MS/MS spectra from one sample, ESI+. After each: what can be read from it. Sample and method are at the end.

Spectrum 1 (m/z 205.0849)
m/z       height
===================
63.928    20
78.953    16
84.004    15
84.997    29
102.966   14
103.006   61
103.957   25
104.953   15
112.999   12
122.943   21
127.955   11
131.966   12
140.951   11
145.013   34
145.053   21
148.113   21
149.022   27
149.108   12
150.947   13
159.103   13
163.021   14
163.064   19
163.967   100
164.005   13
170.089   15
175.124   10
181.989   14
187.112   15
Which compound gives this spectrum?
Ion formula probably C12H13O3+. The call may need more than this one scan. Much of the strong signal is not assigned to this ion. RT 10 s.

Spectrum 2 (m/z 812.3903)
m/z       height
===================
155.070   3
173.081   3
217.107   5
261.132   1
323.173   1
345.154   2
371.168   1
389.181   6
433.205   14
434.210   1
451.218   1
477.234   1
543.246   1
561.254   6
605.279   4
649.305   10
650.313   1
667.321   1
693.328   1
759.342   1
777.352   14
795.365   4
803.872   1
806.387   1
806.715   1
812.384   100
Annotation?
Ion C36H62NO19+, likely [M+NH4]+ of C36H58O19; structure open. Estimated probability 0.90. RT 21 s.
Chance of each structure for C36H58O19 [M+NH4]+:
- O=C(O)CCCCC(=O)OCCOCCOC(=O)CCCCC(=O)OCCOCCOC(=O)CCCCC(=O)OCCOCCOC(=O)CCCCC(=O)O (in silico) (22%)
- not listed (78%)
Peaks:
- 812.384 C36H62NO19+ precursor
- 795.365 C36H59O19+ loss of NH3
- 777.352 C36H57O18+ loss of H2O + NH3
- 759.342 C36H55O17+ loss of 2 H2O + NH3
- 693.328 C32H53O16+
- 667.321 C30H51O16+
- 650.313 C33H48NO12+
- 649.305 C30H49O15+
- 605.279 C28H45O14+
- 561.254 C26H41O13+
- 477.234 C22H37O11+
- 451.218 C20H35O11+
- 433.205 C20H33O10+
- 389.181 C18H29O9+
- 345.154 C16H25O8+
- 261.132 C12H21O6+
- 217.107 C10H17O5+
- 173.081 C8H13O4+
- 155.070 C8H11O3+

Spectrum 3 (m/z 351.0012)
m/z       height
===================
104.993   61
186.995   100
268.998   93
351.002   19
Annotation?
Likely salt cluster ion: C8H12O8Na5+. Estimated probability 0.88. RT 22 s.

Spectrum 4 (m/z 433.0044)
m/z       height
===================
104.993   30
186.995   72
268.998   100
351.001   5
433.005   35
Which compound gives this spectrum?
Likely salt cluster ion: C10H15O10Na6+. Estimated probability 0.83. RT 22 s.

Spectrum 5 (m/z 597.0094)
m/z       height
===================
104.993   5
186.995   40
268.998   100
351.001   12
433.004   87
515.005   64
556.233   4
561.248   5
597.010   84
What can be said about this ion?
Likely salt cluster ion: C14H21O14Na8+. Estimated probability 0.87. RT 23 s.

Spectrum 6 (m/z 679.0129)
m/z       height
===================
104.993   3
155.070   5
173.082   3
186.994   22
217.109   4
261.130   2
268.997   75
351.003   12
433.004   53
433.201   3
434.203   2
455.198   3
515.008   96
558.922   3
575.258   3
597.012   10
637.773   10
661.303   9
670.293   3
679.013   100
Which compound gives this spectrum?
Likely salt cluster ion: C16H24O16Na9+. Estimated probability 0.87. RT 23 s.

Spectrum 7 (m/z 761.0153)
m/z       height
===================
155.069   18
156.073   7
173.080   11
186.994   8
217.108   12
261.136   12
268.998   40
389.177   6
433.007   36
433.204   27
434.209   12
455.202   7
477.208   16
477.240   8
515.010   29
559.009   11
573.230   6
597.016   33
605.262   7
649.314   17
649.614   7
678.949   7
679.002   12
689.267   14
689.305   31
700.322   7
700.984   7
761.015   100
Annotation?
Likely salt cluster ion: C18H27O18Na10+. A better scan would help confirm this. Estimated probability 0.85. RT 23 s.

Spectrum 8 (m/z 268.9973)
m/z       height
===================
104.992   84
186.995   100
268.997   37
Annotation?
Likely salt cluster ion: C6H9O6Na4+. Estimated probability 0.97. RT 24 s.

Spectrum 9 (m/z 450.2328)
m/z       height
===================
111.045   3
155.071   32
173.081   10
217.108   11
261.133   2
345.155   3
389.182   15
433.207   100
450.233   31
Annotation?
Likely 1,4,7,14,17,20-hexaoxacyclohexacosane-8,13,21,26-tetrone, O=C1CCCCC(=O)OCCOCCOC(=O)CCCCC(=O)OCCOCCO1 (C20H32O10, [M+NH4]+). Estimated probability 0.74. RT 25 s.
Chance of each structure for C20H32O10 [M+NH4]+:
- 1,4,7,14,17,20-hexaoxacyclohexacosane-8,13,21,26-tetrone, O=C1CCCCC(=O)OCCOCCOC(=O)CCCCC(=O)OCCOCCO1 (74%)
- not listed (26%)
Peaks:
- 450.233 C20H36NO10+ precursor
- 433.207 C20H33O10+ loss of NH3
- 389.182 C18H29O9+ loss of C2H7NO
- 217.108 C10H17O5+
- 173.081 C8H13O4+
- 155.071 C8H11O3+

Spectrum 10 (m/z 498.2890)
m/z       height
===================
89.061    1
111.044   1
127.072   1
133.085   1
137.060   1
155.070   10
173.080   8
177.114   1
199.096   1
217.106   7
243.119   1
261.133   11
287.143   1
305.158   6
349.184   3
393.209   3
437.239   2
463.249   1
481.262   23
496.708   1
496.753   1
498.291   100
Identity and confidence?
Ion C22H44NO11+, likely [M+NH4]+ of C22H40O11; structure open. Estimated probability 0.86. RT 25 s.
Chance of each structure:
- O=C1CCCCC(=O)OCCOCCOCCOCCOCCOCCOCCOCCO1 as [M+NH4]+ (in silico) (13%)
- NCCOCCOCCOCCOCCOCCOCCOCCOC(=O)CCCCC(=O)O as [M+H]+ (3%)
- not listed (84%)
Peaks:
- 498.291 C22H44NO11+ precursor
- 481.262 C22H41O11+ loss of NH3
- 437.239 C20H37O10+ loss of C2H7NO
- 349.184 C16H29O8+
- 305.158 C14H25O7+
- 261.133 C12H21O6+
- 217.106 C10H17O5+
- 199.096 C10H15O4+
- 173.080 C8H13O4+
- 155.070 C8H11O3+
- 133.085 C6H13O3+

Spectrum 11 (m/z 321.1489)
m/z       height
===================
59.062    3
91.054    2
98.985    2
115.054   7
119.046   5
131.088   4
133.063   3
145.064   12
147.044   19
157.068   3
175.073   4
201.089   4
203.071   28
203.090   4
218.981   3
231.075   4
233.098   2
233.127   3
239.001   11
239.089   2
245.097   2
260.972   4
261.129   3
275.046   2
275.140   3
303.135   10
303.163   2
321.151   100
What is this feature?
Ion C21H21O3+, likely [M+H]+ of C21H20O3; structure open. A better scan would help confirm this. Estimated probability 0.72. RT 27 s.
Peaks:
- 321.151 C21H21O3+ precursor
- 261.129 C19H17O+ loss of C2H4O2
- 245.097 C18H13O+ loss of C3H8O2
- 233.098 C17H13O+ loss of C4H8O2
- 203.071 C12H11O3+
- 147.044 C9H7O2+
- 145.064 C10H9O+
- 115.054 C9H7+
- 91.054 C7H7+

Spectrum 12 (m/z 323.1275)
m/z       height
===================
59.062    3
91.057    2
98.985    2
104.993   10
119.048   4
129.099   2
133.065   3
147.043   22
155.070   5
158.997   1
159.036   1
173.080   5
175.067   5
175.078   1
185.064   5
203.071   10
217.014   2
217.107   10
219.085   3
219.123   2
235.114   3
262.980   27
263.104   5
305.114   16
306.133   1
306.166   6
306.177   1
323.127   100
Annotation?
Ion formula probably C20H19O4+. RT 27 s.

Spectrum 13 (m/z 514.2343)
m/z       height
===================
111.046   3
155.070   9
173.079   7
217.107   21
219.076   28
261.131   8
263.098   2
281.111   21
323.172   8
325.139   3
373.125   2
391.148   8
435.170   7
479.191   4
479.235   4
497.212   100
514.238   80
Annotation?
Ion C23H36N3O10+, likely [M+NH4]+ of C23H32N2O10; structure open. Estimated probability 0.75. RT 27 s.
Peaks:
- 514.238 C23H36N3O10+ precursor
- 497.212 C23H33N2O10+ loss of NH3
- 323.172 C14H27O8+
- 219.076 C11H11N2O3+
- 217.107 C10H17O5+
- 155.070 C8H11O3+

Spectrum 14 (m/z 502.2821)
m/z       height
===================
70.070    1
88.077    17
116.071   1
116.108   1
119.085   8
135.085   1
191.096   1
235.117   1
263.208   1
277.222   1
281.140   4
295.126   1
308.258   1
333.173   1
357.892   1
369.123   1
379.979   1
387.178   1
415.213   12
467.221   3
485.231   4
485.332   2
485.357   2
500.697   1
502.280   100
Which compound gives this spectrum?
Fragments with one fitting formula: 116.108 C6H14NO+, 88.077 C4H10NO+. Ranked ion formulas (unconfirmed): C25H44NO7S+ (score 0.24, explains 68%). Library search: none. RT 38 s.

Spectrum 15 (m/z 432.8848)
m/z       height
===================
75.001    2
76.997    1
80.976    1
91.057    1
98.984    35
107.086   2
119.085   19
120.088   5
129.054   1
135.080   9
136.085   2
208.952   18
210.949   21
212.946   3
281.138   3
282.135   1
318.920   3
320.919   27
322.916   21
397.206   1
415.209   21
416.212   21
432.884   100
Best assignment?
Likely inorganic or metal-containing ion. Estimated probability 0.80. RT 46 s.

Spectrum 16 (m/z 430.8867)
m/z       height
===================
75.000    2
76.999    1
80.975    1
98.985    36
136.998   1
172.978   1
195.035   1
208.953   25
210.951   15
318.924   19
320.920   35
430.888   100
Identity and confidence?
Likely inorganic or metal-containing ion. Estimated probability 0.80. RT 48 s.

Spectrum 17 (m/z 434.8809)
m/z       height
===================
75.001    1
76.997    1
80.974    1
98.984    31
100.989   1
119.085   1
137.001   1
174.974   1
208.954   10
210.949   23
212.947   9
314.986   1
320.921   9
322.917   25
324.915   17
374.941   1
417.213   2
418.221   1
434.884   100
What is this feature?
Likely inorganic or metal-containing ion. Estimated probability 0.80. RT 48 s.

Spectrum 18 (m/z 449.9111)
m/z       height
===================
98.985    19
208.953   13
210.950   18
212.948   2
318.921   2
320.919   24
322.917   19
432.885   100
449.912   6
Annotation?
Likely inorganic or metal-containing ion. Estimated probability 0.80. RT 51 s.

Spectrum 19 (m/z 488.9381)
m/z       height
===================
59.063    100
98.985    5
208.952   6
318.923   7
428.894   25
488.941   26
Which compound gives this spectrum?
Likely inorganic or metal-containing ion. Estimated probability 0.80. RT 51 s.

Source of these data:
Run type: standard
Method: positive ion mode
Material: lipid standards
Study: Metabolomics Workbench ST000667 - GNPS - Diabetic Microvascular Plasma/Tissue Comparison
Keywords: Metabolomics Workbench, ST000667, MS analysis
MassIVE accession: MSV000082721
